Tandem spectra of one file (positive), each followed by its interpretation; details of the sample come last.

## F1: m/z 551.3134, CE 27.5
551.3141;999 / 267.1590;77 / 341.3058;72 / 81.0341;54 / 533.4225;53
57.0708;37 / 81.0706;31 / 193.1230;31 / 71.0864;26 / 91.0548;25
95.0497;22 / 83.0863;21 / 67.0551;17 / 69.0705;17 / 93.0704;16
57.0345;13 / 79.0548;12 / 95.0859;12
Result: By mass alone: 95.0859 C7H11+, 95.0497 C6H7O+, 93.0704 C7H9+, 91.0548 C7H7+, 83.0863 C6H11+, 81.0706 C6H9+, 81.0341 C5H5O+, 79.0548 C6H7+, 69.0705 C5H9+. Ranked ion formulas (unconfirmed): C30H48O7P+, score 0.38. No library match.

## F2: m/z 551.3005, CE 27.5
231.1380;999 (C15H19O2+) / 429.2637;691 (C26H37O5+ loss of C7H6O2) / 213.1275;371 (C15H17O+) / 133.1013;149 (C10H13+) / 105.0704;104 (C8H9+)
201.1273;100 (C14H17O+) / 119.0860;84 (C9H11+) / 173.0962;80 (C12H13O+) / 157.1011;78 (C12H13+) / 107.0859;69 (C8H11+)
411.2538;68 (C26H35O4+ loss of C7H8O3) / 91.0547;60 (C7H7+) / 185.1326;55 (C14H17+) / 198.1046;51 / 147.1166;50 (C11H15+)
159.0807;50 (C11H11O+) / 171.1170;46 (C13H15+) / 83.0498;45 (C5H7O+)
Result: Ion formula probably C33H43O7+.

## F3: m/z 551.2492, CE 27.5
213.1272;999 (C15H17O+) / 303.0499;948 (C15H11O7+) / 119.0857;881 (C9H11+) / 105.0704;822 (C8H9+) / 91.0550;774 (C7H7+)
157.1014;729 (C12H13+) / 133.1014;728 (C10H13+) / 551.2519;699 (precursor) / 81.0707;666 (C6H9+) / 171.1170;652 (C13H15+)
93.0705;645 (C7H9+) / 145.1012;579 (C11H13+) / 173.0964;579 (C12H13O+) / 95.0498;548 (C6H7O+) / 183.1169;543 (C14H15+)
143.0858;522 (C11H11+) / 107.0860;517 (C8H11+) / 131.0855;517 (C10H11+)
Result: Likely formula C28H38O11 ([M+H]+, ion C28H39O11+).

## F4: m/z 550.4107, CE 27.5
255.1596;999 (C14H23O4+) / 515.3740;886 (C32H51O5+ loss of H2O + NH3) / 93.0705;842 (C7H9+) / 335.2582;814 (C21H35O3+) / 67.0551;809 (C5H7+)
79.0550;657 (C6H7+) / 81.0707;650 (C6H9+) / 135.1171;580 (C10H15+) / 95.0862;399 (C7H11+) / 107.0861;398 (C8H11+)
91.0549;317 (C7H7+) / 121.1013;242 (C9H13+) / 69.0707;241 (C5H9+) / 55.0552;220 (C4H7+) / 57.0344;216 (C3H5O+)
109.1017;187 (C8H13+) / 181.1226;187 (C11H17O2+) / 83.0497;178 (C5H7O+)
Result: Ion formula probably C32H56NO6+.

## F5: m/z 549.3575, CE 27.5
431.2948;999 (C30H39O2+ loss of C5H10O3) / 67.0551;756 (C5H7+) / 81.0706;754 (C6H9+) / 133.1013;740 (C10H13+) / 449.3058;705 (C30H41O3+ loss of C5H8O2)
105.0703;660 (C8H9+) / 95.0862;638 (C7H11+) / 109.1016;638 (C8H13+) / 91.0548;622 (C7H7+) / 93.0704;603 (C7H9+)
107.0860;602 (C8H11+) / 119.0860;601 (C9H11+) / 281.1905;571 (C20H25O+) / 253.1430;498 / 145.1013;483 (C11H13+)
157.1012;428 (C12H13+) / 135.0805;395 (C9H11O+) / 149.0960;393 (C10H13O+)
Result: Ion formula probably C35H49O5+.

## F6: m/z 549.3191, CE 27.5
549.3191;999 (precursor) / 489.2977;153 (C30H42NaO4+ loss of C2H4O2) / 81.0706;56 (C6H9+) / 105.0702;39 (C8H9+) / 93.0704;37 (C7H9+)
119.0860;35 (C9H11+) / 121.1013;35 (C9H13+) / 131.0857;33 (C10H11+) / 91.0549;31 (C7H7+) / 107.0860;31 (C8H11+)
145.1014;29 (C11H13+) / 133.1015;28 (C10H13+) / 135.0806;28 (C9H11O+) / 149.0960;26 (C10H13O+) / 95.0860;25 (C7H11+)
67.0551;23 (C5H7+) / 159.1166;23 (C12H15+) / 109.1017;22 (C8H13+)
Result: Ion formula probably C32H46NaO6+.

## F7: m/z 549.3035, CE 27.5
549.3044;999 (precursor) / 463.2668;487 (C24H40NaO7+ loss of C4H6O2) / 67.0551;54 (C5H7+) / 445.2570;54 (C24H38NaO6+ loss of C4H8O3) / 81.0705;45 (C6H9+)
95.0862;40 (C7H11+) / 93.0703;33 (C7H9+) / 109.1017;29 (C8H13+) / 69.0705;28 (C5H9+) / 79.0550;26 (C6H7+)
55.0551;24 (C4H7+) / 105.0705;24 (C8H9+) / 531.4017;23 / 91.0548;22 (C7H7+) / 83.0862;20 (C6H11+)
267.1598;19 / 339.2883;19 / 121.1015;18
Result: Ion formula probably C28H46NaO9+.

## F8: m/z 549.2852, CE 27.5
373.2166;999 (C26H29O2+ loss of C7H12O5) / 409.2375;961 (C26H33O4+ loss of C7H8O3) / 391.2269;916 (C26H31O3+ loss of C7H10O4) / 173.0962;430 (C12H13O+) / 91.0548;424 (C7H7+)
105.0340;395 (C7H5O+) / 133.1014;378 (C10H13+) / 93.0705;369 (C7H9+) / 347.2009;353 (C24H27O2+) / 105.0704;348 (C8H9+)
67.0551;332 (C5H7+) / 81.0706;325 (C6H9+) / 79.0549;292 (C6H7+) / 119.0859;285 (C9H11+) / 95.0498;279 (C6H7O+)
107.0860;276 (C8H11+) / 109.1016;276 (C8H13+) / 161.0963;255 (C11H13O+)
Result: Ion formula probably C33H41O7+.

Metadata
Species named by the depositors: Melia azedarach
Acquired on: Q Exactive
Data set: Reference metabolome of Melia azedarach, several tissues, redundant spectra removed
